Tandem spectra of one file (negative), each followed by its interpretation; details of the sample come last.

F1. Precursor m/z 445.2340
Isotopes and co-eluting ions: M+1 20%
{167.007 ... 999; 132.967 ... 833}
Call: Composition C20H39NaO7P-; not identified further. Another ion of the same compound would help confirm this. Much of the strong signal is not assigned to this ion. Retention 7.4 min.

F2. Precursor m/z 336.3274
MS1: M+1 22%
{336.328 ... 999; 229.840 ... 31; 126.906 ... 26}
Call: Ion formula probably C22H42NO-. Another ion of the same compound would help confirm this. Retention 10.9 min.

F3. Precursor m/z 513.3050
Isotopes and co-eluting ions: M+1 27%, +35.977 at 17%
{469.238 ... 275; 337.237 ... 271 [C18H34NaO4-]; 336.226 ... 195; 275.077 ... 186 [C11H15O8-]; 236.088 ... 262; 235.083 ... 999 [C9H15O7-]; 157.051 ... 528 [C7H9O4-]; 133.051 ... 244 [C5H9O4-]; 126.905 ... 449; 119.034 ... 351}
Call: Tentatively the lipid MGMG 16:0 (C25H48O9, [M+Na-2H]-). Another ion of the same compound would help confirm this. Retention 8.1 min.

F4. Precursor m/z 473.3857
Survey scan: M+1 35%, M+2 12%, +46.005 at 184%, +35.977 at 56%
{473.384 ... 999 [C27H53O6- (precursor)]; 457.355 ... 83 [C26H49O6-]; 219.087 ... 130 [C9H15O6-]}
Call: Ion formula probably C27H53O6-. A better scan would help confirm this. Retention 10.3 min.

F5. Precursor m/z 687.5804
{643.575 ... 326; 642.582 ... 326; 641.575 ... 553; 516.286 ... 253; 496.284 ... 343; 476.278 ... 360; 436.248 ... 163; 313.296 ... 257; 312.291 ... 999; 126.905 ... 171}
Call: Ion formula probably C40H79O8-. A better scan would help confirm this. Much of the strong signal is not assigned to this ion. The spectrum may be mixed. Retention 10.0 min.

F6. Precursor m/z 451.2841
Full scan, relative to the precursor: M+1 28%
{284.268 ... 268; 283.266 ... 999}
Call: Likely formula C22H45O7P ([M-H]-, ion C22H44O7P-). Retention 7.9 min.

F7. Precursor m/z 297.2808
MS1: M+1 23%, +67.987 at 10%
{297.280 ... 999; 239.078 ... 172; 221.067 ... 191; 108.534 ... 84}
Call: Likely formula C19H38O2 ([M-H]-, ion C19H37O2-). Retention 10.5 min.

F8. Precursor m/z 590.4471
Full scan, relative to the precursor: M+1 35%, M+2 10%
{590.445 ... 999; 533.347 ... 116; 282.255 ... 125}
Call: Composition C32H64NO6S-; not identified further. A better scan would help confirm this. Retention 9.2 min.

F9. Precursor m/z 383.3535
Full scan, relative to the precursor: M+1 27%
{383.354 ... 999 [C24H47O3- (precursor)]; 339.328 ... 98 [C22H43O2-]; 337.348 ... 83 [C23H45O-]}
Call: Composition C24H47O3-; not identified further. A better scan would help confirm this. Retention 10.0 min.

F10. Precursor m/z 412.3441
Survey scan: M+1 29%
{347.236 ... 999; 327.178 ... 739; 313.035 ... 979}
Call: Composition C24H46NO4-; not identified further. Another ion of the same compound would help confirm this. Much of the strong signal is not assigned to this ion. Retention 8.8 min.

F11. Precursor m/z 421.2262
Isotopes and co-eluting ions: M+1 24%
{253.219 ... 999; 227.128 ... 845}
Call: Ion formula probably C20H37O7S-. A better scan would help confirm this. Retention 7.2 min.

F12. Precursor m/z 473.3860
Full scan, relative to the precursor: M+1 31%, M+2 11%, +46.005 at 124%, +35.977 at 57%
{473.385 ... 999 [C27H53O6- (precursor)]; 457.354 ... 140 [C26H49O6-]; 389.258 ... 118; 219.088 ... 140 [C9H15O6-]}
Call: Ion formula probably C27H53O6-. Another ion of the same compound would help confirm this. Retention 9.4 min.

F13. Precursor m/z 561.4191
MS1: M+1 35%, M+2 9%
{561.418 ... 999 [C31H61O6S- (precursor)]; 502.422 ... 48; 333.211 ... 157 [C17H33O4S-]; 319.190 ... 82; 242.221 ... 138; 241.217 ... 462 [C15H29O2-]; 228.204 ... 146; 227.202 ... 854 [C14H27O2-]; 213.180 ... 63}
Call: Ion formula probably C31H61O6S-. Retention 9.7 min.

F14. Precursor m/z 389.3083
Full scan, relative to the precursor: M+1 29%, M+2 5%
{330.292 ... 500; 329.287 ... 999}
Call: Composition C25H41O3-; not identified further. A better scan would help confirm this. Retention 10.2 min.

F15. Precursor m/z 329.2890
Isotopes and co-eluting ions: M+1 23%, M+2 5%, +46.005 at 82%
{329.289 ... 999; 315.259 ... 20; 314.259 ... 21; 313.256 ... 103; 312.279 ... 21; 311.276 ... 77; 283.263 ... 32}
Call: Ion formula probably C20H41OS-. A better scan would help confirm this. Retention 10.4 min.

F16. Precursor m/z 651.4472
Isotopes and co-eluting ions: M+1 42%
{179.057 ... 458 [C6H11O6-]; 119.036 ... 999 [C4H7O4-]}
Call: Ion formula probably C37H63O9-. A better scan would help confirm this. Retention 9.1 min.

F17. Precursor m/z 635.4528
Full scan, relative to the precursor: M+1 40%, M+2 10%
{635.451 ... 250 [C37H63O8- (precursor)]; 576.444 ... 114; 575.430 ... 179 [C35H59O6-]; 571.231 ... 125; 179.058 ... 401; 161.046 ... 302 [C6H9O5-]; 119.035 ... 999 [C4H7O4-]; 113.024 ... 108 [C5H5O3-]; 101.025 ... 285 [C4H5O3-]}
Call: Tentatively Daucosterol, CCC(CCC(C)C1CCC2C3CC=C4CC(OC5OC(CO)C(O)C(O)C5O)CCC4(C)C3CCC12C)C(C)C or a related isomer (C35H60O6, [M+CH3COO]-). Retention 10.9 min.
Chance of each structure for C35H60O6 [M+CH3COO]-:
Daucosterol, CCC(CCC(C)C1CCC2C3CC=C4CC(OC5OC(CO)C(O)C(O)C5O)CCC4(C)C3CCC12C)C(C)C 0.38
CCC(CCC(C)C1CCC2C3CC=C4CC(OC5OC(CO)C(O)C(O)C5O)CCC4(C)C3CC(C)C12)C(C)C 0.04
CCC(CCC(C)C1CCC2(C)C3CC=C4CC(OC5OC(CO)C(O)C(O)C5O)CCC4C3CCC12C)C(C)C 0.03
not listed 0.55

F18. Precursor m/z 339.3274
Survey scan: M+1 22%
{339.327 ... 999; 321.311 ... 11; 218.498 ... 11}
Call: Composition C22H43O2-; not identified further. A better scan would help confirm this. Retention 9.9 min.

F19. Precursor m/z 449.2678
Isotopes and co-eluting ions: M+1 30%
{449.274 ... 53; 282.252 ... 263; 281.248 ... 999 [C18H33O2-]; 167.011 ... 169 [C4H8O5P-]}
Call: Tentatively CCCCCCCCC=CCCCCCCCC(=O)OCC(O)COP(=O)(O)OC or a related isomer (C22H43O7P, [M-H]-). Retention 7.5 min.
Chance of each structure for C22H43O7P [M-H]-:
CCCCCCCCC=CCCCCCCCC(=O)OCC(O)COP(=O)(O)OC 0.39
CCCCCCCCC=CCCCCCCCC(=O)OC(CO)COP(=O)(O)OC 0.28
(2-methoxy-3-phosphonooxypropyl) (Z)-octadec-9-enoate, CCCCCCCCC=CCCCCCCCC(=O)OCC(COP(=O)(O)O)OC 0.16
not listed 0.17

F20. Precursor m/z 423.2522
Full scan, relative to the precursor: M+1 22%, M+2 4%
{339.201 ... 20; 256.238 ... 149; 255.233 ... 999 [C16H31O2-]; 185.021 ... 29; 167.012 ... 52 [C4H8O5P-]}
Call: Tentatively CCCCCCCCCCCCCCCC(=O)OCC(O)COP(=O)(O)OC or a related isomer (C20H41O7P, [M-H]-). Retention 7.4 min.
Chance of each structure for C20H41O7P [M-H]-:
CCCCCCCCCCCCCCCC(=O)OCC(O)COP(=O)(O)OC 0.55
CCCCCCCCCCCCCCCC(=O)OC(CO)COP(=O)(O)OC (in silico) 0.04
(2-methoxy-3-phosphonooxypropyl) hexadecanoate, CCCCCCCCCCCCCCCC(=O)OCC(COP(=O)(O)O)OC 0.04
not listed 0.37

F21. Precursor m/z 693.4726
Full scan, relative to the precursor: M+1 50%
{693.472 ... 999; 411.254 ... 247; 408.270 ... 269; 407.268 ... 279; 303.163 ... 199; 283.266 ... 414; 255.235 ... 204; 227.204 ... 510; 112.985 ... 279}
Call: Composition C36H70O10P-; not identified further. A better scan would help confirm this. Retention 9.9 min.

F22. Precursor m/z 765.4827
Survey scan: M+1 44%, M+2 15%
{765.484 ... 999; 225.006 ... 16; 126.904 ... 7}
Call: Ion formula probably C39H73O12S-. A better scan would help confirm this. Retention 9.6 min.

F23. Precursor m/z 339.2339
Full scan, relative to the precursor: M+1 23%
{339.234 ... 372 [C23H31O2- (precursor)]; 281.249 ... 344; 255.231 ... 61; 163.114 ... 999 [C11H15O-]}
Call: Likely formula C23H32O2 ([M-H]-, ion C23H31O2-). Class: Benzene and substituted derivatives. A better scan would help confirm this. Retention 9.2 min.
Chance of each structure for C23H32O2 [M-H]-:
2,2`-Methylenebis(6-tert-butyl-p-cresol), Cc1cc(Cc2cc(C)cc(C(C)(C)C)c2O)c(O)c(C(C)(C)C)c1 0.39
2-[(2-hydroxy-5-pentylphenyl)methyl]-4-pentylphenol, CCCCCc1ccc(O)c(Cc2cc(CCCCC)ccc2O)c1 0.05
CCCCc1cc(C)cc(Cc2cc(C)cc(CCCC)c2O)c1O 0.05
Cc1cc(Cc2cc(C)cc(C(C)(C)C)c2O)c(O)c(CC(C)C)c1 0.04
not listed 0.47

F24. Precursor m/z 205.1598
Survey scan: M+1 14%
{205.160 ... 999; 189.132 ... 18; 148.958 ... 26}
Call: Composition C14H21O-; not identified further. A better scan would help confirm this. Retention 8.2 min.

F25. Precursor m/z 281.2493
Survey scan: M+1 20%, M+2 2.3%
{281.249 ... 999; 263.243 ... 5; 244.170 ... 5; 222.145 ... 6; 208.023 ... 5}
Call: Composition C18H33O2-; not identified further. Retention 9.1 min.

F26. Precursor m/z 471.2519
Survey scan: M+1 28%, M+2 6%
{309.175 ... 72; 304.236 ... 240; 303.233 ... 999 [C20H31O2-]; 259.242 ... 65; 163.151 ... 60}
Call: Ion formula probably C25H40ClO6-. Another ion of the same compound would help confirm this. Retention 7.2 min.

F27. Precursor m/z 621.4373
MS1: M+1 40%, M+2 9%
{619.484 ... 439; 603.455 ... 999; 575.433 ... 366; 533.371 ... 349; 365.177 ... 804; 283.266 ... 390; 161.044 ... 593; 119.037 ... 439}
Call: Ion formula probably C36H61O8-. Much of the strong signal is not assigned to this ion. Retention 10.9 min.

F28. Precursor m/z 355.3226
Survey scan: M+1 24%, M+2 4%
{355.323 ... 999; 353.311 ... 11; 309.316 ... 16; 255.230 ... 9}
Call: Composition C22H43O3-; not identified further. A better scan would help confirm this. Retention 9.0 min.

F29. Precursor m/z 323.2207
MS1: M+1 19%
{255.234 ... 999 [C16H31O2-]; 147.061 ... 288}
Call: Composition C17H32NaO4-; not identified further. Another ion of the same compound would help confirm this. Retention 9.0 min.

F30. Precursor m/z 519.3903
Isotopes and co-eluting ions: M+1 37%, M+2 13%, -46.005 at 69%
{475.384 ... 71; 474.388 ... 227; 473.386 ... 999 [C27H53O6-]}
Call: Ion formula probably C28H55O8-. Retention 10.7 min.

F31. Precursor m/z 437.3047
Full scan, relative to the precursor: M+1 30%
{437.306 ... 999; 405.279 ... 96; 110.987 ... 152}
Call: Ion formula probably C22H46O6P-. A better scan would help confirm this. Retention 8.1 min.

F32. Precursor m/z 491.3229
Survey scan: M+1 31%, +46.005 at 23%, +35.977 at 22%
{255.234 ... 999 [C16H31O2-]; 165.973 ... 141}
Call: Likely formula C25H48O9 ([M-H]-, ion C25H47O9-). A better scan would help confirm this. Retention 8.0 min.

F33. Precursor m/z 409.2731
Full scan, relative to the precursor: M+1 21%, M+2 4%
{409.272 ... 999 [C20H42O6P- (precursor)]; 390.260 ... 53; 389.293 ... 30; 377.243 ... 87; 167.013 ... 38; 110.986 ... 239 [CH4O4P-]}
Call: Ion formula probably C20H42O6P-. A better scan would help confirm this. Retention 7.6 min.
Chance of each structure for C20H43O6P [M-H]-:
mlpa(O-16:0), CCCCCCCCCCCCCCCCOCC(O)COP(=O)(O)OC 0.22
2,3-dioctoxypropyl methyl hydrogen phosphate, CCCCCCCCOCC(COP(=O)(O)OC)OCCCCCCCC 0.05
not listed 0.73

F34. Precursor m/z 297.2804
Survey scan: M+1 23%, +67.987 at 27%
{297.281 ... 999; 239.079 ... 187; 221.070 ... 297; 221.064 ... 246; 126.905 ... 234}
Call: Composition C19H37O2-; not identified further. Retention 10.5 min.

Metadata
Source: Asparagopsis taxiformis
Acquired on: Bruker timsTOF
Time: Summer
Material: gametophyte thalli
Sampling year: 2022
Sample metadata: sample source: sample; site: Bat galim
Title: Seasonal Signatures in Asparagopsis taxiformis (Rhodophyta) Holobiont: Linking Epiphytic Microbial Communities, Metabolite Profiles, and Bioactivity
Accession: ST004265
